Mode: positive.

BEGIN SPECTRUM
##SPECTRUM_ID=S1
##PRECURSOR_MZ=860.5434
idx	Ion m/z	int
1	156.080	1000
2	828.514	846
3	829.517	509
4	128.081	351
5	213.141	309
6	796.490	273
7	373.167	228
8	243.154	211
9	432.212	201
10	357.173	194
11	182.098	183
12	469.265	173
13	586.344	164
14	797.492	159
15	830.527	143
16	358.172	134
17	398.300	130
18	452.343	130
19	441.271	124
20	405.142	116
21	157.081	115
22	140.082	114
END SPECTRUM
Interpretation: Neutral losses: CH4O to 828.514. By mass alone: 140.082 C6H10N3O+. Formula: undetermined. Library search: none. Eluted at 2.1 min.

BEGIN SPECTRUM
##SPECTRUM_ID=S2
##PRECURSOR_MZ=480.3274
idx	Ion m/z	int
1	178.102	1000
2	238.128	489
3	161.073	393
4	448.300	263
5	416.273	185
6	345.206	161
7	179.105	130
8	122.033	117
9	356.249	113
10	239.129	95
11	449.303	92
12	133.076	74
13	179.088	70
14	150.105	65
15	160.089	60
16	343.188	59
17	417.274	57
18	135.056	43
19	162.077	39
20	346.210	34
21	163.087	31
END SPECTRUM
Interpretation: Neutral losses: CH4O to 448.300. By mass alone: 133.076 C8H9N2+. Formula: undetermined. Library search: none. Eluted at 2.2 min.

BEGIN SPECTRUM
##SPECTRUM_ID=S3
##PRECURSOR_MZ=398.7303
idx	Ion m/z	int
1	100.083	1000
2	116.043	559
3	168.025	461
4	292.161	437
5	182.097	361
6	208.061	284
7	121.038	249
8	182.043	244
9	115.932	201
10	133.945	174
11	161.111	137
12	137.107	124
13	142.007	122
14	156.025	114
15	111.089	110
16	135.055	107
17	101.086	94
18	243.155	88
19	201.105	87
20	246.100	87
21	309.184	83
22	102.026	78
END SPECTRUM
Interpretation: By mass alone: 137.107 C8H13N2+. Formula: undetermined. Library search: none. Eluted at 2.6 min.

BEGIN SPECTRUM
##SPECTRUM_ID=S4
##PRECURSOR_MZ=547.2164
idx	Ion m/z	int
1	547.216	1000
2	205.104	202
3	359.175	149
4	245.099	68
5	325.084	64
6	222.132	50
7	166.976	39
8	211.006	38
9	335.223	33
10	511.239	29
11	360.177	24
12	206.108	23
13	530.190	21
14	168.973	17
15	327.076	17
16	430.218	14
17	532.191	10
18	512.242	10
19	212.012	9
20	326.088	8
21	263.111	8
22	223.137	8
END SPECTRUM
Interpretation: Neutral losses: NH3 to 530.190, HCl to 511.239. Formula: undetermined. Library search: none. Eluted at 2.9 min.

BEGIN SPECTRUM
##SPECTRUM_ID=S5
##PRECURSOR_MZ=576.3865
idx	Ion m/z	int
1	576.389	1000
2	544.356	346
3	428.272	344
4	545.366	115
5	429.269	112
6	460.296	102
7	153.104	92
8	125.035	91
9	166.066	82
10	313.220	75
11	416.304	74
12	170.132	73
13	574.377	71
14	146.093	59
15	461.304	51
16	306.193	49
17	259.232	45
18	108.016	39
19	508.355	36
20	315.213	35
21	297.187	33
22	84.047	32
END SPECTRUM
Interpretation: By mass alone: 166.066 C12H8N+, 125.035 C5H5N2O2+. Formula: undetermined. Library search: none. Eluted at 3.6 min.

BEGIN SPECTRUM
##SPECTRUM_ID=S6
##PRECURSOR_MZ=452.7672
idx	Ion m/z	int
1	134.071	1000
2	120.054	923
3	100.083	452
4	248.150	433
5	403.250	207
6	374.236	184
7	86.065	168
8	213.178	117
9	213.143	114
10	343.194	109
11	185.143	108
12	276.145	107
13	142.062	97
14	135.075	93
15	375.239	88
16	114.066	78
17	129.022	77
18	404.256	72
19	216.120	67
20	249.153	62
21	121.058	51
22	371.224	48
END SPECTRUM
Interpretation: By mass alone: 134.071 C7H8N3+, 114.066 C4H8N3O+. Formula: undetermined. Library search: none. Eluted at 3.6 min.

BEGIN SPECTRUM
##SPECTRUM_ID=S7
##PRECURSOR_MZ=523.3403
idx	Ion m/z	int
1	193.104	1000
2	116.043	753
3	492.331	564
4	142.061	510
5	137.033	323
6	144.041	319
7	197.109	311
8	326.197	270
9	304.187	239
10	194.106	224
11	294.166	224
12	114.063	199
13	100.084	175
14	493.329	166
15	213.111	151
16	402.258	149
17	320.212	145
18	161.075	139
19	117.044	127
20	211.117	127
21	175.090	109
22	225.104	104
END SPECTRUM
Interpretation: Neutral losses: CH2O to 493.329. By mass alone: 142.061 C5H8N3O2+. Formula: undetermined. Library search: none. Eluted at 3.6 min.

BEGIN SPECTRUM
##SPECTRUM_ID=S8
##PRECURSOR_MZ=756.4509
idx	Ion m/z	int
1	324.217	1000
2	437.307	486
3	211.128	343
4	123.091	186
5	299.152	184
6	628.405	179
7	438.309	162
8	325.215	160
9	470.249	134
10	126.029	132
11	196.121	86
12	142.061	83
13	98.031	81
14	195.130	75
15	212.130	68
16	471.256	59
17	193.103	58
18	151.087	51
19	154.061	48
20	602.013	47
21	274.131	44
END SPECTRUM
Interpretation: By mass alone: 151.087 C8H11N2O+, 142.061 C5H8N3O2+, 123.091 C7H11N2+. Formula: undetermined. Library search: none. Eluted at 3.7 min.

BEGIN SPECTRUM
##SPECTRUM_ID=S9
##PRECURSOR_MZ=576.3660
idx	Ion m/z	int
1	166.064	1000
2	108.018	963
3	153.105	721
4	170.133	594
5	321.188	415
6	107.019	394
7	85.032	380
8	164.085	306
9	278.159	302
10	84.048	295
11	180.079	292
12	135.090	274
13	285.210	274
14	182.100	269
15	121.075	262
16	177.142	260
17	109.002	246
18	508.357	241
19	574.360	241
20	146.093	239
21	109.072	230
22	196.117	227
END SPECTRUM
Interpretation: By mass alone: 146.093 C5H12N3O2+. Formula: undetermined. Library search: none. Eluted at 3.7 min.

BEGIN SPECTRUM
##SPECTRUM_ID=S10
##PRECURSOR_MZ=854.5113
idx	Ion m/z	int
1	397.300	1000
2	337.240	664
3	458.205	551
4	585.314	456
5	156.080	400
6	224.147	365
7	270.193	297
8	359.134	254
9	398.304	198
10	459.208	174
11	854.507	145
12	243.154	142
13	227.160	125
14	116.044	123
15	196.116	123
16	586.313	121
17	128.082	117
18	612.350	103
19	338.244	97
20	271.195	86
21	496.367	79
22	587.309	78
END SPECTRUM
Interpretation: By mass alone: 156.080 C11H10N+, 128.082 C5H10N3O+. Formula: undetermined. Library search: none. Eluted at 3.7 min.

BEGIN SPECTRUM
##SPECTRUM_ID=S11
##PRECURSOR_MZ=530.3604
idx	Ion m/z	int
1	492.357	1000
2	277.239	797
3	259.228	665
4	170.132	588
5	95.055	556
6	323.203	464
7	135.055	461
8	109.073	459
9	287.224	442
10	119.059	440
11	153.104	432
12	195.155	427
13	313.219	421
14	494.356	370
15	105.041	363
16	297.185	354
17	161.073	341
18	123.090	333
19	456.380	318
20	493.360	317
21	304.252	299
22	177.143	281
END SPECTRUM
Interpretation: Formula: undetermined. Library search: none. Eluted at 3.8 min.

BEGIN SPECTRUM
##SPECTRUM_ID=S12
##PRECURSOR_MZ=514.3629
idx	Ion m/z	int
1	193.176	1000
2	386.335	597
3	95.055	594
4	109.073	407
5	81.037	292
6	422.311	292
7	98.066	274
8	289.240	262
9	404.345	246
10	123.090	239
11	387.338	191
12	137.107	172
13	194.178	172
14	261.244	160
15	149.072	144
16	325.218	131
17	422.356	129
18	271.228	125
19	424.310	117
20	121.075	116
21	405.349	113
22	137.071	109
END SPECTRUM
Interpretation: By mass alone: 137.107 C8H13N2+, 137.071 C7H9N2O+. Formula: undetermined. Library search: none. Eluted at 4.9 min.

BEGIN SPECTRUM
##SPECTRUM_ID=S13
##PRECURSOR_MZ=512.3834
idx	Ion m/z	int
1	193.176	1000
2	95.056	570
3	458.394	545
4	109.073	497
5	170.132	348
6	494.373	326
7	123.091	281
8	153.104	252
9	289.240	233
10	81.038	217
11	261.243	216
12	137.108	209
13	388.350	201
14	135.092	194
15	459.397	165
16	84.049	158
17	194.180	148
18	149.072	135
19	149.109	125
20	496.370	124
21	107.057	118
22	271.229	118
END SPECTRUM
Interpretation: Neutral losses: H2O to 494.373. By mass alone: 137.108 C8H13N2+, 135.092 C8H11N2+. Formula: undetermined. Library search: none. Eluted at 5.1 min.

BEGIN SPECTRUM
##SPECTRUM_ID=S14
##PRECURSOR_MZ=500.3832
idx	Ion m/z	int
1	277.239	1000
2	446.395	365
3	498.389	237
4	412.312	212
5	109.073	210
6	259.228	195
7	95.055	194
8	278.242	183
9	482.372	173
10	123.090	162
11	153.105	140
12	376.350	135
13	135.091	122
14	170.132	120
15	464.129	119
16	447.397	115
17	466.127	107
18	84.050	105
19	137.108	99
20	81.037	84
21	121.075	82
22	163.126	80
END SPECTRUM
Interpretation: Neutral losses: H2O to 482.372. By mass alone: 137.108 C8H13N2+, 135.091 C8H11N2+. Formula: undetermined. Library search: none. Eluted at 5.2 min.

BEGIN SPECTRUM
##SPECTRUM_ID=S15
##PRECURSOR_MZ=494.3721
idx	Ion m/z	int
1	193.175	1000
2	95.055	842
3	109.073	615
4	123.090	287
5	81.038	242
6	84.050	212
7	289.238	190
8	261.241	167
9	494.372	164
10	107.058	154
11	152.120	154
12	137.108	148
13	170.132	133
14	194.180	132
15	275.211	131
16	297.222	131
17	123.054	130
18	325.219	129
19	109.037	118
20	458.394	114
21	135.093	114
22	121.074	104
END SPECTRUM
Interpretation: Neutral losses: HCl to 458.394. By mass alone: 137.108 C8H13N2+. Formula: undetermined. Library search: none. Eluted at 6.0 min.

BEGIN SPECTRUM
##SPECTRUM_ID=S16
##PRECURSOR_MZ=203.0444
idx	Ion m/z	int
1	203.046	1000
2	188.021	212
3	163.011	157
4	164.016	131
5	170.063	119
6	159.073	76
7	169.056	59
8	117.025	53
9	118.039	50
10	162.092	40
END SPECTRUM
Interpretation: Neutral losses: H2S to 169.056. Formula: undetermined. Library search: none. Eluted at 9.3 min.

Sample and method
Source: Moorena bouillonii
MS platform: impact HD
Study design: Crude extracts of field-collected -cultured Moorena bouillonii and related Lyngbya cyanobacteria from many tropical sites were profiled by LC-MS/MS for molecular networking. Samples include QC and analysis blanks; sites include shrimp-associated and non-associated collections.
Material: cyanobacterial biomass
Latitude and longitude as deposited: 13.45 N, 144.66 E
Extract: dichloromethane-methanol (2:1)
Shrimp association: shrimp
Setting: Guam
Data set: Moorena bouillonii extracts
Repository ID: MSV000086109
